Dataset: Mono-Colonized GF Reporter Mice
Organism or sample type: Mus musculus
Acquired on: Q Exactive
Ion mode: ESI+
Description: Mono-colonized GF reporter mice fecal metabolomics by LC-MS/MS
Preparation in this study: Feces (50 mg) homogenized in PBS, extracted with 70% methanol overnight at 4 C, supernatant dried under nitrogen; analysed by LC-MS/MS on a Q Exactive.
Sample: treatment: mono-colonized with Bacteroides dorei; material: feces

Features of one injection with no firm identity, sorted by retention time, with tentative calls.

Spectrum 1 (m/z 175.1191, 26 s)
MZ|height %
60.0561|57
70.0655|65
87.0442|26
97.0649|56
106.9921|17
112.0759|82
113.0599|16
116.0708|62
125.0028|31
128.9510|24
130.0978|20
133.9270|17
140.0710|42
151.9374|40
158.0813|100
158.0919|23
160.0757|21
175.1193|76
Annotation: Likely formula C6H14N4O2 ([M+H]+, ion C6H15N4O2+).

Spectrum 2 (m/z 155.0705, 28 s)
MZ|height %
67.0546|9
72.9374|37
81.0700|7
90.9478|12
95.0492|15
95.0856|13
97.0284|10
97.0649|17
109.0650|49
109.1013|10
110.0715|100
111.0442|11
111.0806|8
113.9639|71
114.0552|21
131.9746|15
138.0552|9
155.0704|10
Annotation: Tentative composition C8H11O3+.

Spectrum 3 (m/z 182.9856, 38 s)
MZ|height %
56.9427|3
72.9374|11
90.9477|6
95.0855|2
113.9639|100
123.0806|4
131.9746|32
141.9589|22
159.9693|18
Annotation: Reads as inorganic or metal-containing ion. Confidence 0.80.
